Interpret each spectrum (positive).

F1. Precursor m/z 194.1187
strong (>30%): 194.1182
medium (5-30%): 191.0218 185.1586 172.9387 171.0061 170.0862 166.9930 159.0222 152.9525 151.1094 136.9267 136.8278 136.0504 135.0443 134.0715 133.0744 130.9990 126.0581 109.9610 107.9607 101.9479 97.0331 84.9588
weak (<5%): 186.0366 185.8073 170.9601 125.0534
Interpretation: Ion formula probably C11H16NO2+. A better scan would help confirm this. RT 502 s.

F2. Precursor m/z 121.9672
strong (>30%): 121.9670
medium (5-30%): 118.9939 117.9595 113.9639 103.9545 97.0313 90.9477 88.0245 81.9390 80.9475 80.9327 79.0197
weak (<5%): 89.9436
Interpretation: Likely inorganic or metal-containing ion. Estimated probability 0.80. RT 541 s.

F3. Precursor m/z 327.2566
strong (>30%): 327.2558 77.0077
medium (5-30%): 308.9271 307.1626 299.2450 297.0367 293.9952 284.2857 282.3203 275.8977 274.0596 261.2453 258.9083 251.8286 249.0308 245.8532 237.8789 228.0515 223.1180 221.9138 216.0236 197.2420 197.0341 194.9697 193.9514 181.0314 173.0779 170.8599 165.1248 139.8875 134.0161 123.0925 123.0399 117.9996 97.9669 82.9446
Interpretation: Not annotated. RT 537 s.

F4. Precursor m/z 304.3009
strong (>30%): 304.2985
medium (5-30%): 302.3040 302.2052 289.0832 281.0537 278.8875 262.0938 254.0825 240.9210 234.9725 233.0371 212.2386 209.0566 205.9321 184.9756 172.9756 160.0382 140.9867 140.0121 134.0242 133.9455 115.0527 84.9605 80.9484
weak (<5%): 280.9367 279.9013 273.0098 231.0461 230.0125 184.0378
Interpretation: Ion formula probably C21H38N+. A better scan would help confirm this. RT 497 s.

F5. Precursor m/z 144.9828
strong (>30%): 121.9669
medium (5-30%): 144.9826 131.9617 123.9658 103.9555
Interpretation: Ion formula probably C5H2N2NaS+. This spectrum alone may not be enough to confirm it. Some main peaks are unassigned, so the spectrum may be mixed. RT 552 s.

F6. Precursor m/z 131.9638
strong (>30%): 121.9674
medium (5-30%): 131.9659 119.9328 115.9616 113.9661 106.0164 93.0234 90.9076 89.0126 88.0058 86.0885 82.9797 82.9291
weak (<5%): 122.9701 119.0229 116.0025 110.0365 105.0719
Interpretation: Likely inorganic or metal-containing ion. Estimated probability 0.80. RT 514 s.

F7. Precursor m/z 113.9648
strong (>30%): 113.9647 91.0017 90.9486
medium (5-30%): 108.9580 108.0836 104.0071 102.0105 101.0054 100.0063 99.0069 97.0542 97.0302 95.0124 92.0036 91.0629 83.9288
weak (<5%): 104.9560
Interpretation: No confident match or formula. RT 493 s.

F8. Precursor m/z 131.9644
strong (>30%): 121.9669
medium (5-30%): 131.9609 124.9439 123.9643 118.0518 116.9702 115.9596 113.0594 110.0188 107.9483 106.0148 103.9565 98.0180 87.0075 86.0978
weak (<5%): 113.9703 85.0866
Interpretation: Likely inorganic or metal-containing ion. A better scan would help confirm this. Estimated probability 0.78. RT 546 s.

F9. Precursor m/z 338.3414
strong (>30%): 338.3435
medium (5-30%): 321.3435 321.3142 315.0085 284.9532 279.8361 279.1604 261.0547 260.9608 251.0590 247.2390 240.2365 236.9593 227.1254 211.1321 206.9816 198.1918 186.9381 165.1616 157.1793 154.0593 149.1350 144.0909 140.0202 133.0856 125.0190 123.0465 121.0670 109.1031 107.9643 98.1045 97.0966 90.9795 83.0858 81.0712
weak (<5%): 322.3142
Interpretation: Ion formula probably C22H44NO+. RT 520 s.

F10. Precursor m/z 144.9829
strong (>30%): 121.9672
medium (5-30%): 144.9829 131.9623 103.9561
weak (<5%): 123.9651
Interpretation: Likely inorganic or metal-containing ion. A better scan would help confirm this. Estimated probability 0.62. RT 516 s.

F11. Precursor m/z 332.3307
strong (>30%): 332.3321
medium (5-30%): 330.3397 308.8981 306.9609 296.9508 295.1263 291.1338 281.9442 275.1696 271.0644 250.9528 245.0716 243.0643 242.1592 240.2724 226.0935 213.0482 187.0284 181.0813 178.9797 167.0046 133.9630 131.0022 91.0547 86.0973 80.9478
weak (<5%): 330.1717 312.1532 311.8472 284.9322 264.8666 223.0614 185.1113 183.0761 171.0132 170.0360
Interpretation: Ion formula probably C23H42N+. RT 548 s.

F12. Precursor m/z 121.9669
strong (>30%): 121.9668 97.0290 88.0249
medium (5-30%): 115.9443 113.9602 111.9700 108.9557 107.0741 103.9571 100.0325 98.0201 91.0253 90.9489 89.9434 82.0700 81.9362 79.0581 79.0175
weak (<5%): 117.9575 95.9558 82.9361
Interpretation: Likely inorganic or metal-containing ion. A better scan would help confirm this. Estimated probability 0.78. RT 510 s.

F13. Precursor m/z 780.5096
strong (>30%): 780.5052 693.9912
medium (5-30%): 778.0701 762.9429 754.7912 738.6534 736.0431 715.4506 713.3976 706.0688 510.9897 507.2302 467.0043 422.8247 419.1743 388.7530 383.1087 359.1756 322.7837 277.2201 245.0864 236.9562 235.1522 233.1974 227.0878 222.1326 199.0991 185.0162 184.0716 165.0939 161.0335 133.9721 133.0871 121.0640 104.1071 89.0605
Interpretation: No annotation. RT 554 s.

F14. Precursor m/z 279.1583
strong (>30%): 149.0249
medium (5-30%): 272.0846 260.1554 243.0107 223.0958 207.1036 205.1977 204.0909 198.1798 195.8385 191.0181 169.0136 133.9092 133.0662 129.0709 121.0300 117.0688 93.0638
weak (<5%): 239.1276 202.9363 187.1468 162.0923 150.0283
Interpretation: Likely formula C16H22O4 ([M+H]+, ion C16H23O4+). Some main peaks are unassigned, so the spectrum may be mixed. RT 537 s.

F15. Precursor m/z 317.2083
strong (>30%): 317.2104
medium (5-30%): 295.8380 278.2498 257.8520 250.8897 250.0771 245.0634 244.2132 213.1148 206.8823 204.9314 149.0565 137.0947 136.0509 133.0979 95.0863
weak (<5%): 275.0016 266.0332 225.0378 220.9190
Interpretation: The ion is C18H30NaO3+. This ion alone may not settle the call. RT 518 s.

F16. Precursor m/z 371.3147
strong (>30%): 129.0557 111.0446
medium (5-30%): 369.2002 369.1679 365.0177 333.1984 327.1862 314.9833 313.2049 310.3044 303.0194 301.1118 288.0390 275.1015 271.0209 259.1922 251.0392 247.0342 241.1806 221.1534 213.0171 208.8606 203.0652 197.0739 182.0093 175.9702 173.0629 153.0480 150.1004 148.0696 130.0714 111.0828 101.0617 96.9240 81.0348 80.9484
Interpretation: Ion formula probably C22H43O4+. Some main peaks are unassigned, so the spectrum may be mixed. RT 539 s.

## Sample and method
Mass spectrometer: maXis 4G
Sample metadata: run type: blank
Dataset: Nobel twin study blood plasma
Tags: blood, serum, twins, NAFLD, Cirrhosis
